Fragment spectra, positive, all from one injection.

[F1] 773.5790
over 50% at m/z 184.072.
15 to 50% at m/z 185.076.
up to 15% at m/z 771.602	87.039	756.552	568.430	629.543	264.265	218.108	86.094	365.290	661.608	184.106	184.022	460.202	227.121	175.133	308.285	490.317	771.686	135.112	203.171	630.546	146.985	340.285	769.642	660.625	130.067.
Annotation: Likely formula C42H78NO8P ([M+NH4]+, ion C42H82N2O8P+). Likely class: Glycerophospholipids. Eluted at 653 s.
Peak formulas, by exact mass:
- m/z 135.112 C5H15N2O2+
- m/z 146.985 C4H4O4P+
- m/z 175.133 C9H19O3+
- m/z 184.022 C7H6NO5+
- m/z 340.285 C20H38NO3+
- m/z 568.430 C29H63NO7P+
- m/z 630.546 C40H72NO4+
- m/z 756.552 C42H79NO8P+ (loss of NH3)

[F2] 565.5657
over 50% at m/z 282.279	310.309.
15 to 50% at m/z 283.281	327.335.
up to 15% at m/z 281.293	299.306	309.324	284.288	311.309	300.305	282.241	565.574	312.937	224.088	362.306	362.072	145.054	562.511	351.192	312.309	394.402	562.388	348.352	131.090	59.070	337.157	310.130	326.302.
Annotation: Likely formula C36H72N2O2 ([M+H]+, ion C36H73N2O2+). Eluted at 654 s.
Candidates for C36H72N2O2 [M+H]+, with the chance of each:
- 20% N-[2-(hexadecanoylamino)ethyl]octadecanamide, CCCCCCCCCCCCCCCCCC(=O)NCCNC(=O)CCCCCCCCCCCCCCC
- 11% N-[4-(hexadecanoylamino)butyl]hexadecanamide, CCCCCCCCCCCCCCCC(=O)NCCCCNC(=O)CCCCCCCCCCCCCCC
- 69% not listed
Peak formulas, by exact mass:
- m/z 281.293 C18H37N2+
- m/z 282.241 C17H32NO2+
- m/z 282.279 C18H36NO+
- m/z 299.306 C18H39N2O+
- m/z 309.324 C20H41N2+
- m/z 310.309 C20H40NO+
- m/z 326.302 C20H40NO2+
- m/z 327.335 C20H43N2O+
- m/z 394.402 C26H52NO+

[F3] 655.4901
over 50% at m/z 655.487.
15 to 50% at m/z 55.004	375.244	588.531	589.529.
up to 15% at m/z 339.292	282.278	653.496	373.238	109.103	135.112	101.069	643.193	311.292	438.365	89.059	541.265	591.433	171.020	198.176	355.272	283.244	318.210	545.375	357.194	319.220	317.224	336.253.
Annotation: Tentative composition C39H68NaO6+. This spectrum alone may not be enough to confirm it. Some main peaks are unassigned, so the spectrum may be mixed. Eluted at 676 s.

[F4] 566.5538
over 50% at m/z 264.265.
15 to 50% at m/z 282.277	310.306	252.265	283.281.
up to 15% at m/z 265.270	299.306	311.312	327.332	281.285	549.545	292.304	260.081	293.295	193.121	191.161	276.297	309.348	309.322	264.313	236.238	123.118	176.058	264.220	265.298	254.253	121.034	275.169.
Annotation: Ion formula C36H72NO3+; adduct and structure open. A better scan would help confirm this. Some main peaks are unassigned, so the spectrum may be mixed. Eluted at 672 s.

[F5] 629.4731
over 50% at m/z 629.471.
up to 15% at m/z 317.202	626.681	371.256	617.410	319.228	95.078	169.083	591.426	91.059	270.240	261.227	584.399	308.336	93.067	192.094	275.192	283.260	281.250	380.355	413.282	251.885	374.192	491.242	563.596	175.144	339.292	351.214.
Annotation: Tentative composition C37H66NaO6+. Another ion of the same compound would help confirm this. Eluted at 674 s.

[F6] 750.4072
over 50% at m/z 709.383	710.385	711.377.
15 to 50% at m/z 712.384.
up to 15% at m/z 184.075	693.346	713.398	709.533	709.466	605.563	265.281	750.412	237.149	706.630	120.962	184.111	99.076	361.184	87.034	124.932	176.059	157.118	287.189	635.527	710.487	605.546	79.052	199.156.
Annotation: Candidate ion formulas, none certain: C39H60NO13+ (67% of fragment height). Eluted at 676 s.

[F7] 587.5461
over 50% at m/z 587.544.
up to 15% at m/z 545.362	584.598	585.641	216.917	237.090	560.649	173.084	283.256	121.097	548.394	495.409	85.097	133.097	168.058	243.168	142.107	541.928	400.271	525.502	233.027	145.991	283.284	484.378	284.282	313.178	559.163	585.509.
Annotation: Tentative composition C36H72N2NaO2+. Another ion of the same compound would help confirm this. Eluted at 651 s.

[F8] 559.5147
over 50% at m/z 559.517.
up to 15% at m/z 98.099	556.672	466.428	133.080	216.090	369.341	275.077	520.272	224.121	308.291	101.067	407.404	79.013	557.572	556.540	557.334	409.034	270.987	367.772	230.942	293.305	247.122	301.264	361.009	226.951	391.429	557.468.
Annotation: Ion formula C34H68N2NaO2+; adduct and structure open. Another ion of the same compound would help confirm this. Eluted at 672 s.

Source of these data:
Organism listed for the study: Homo sapiens
Instrument: maXis
Preparation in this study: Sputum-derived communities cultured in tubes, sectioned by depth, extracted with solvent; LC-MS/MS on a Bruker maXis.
This injection: treatment: tobramycin; material: sputum culture section
Project: 3D WinCF Tubes
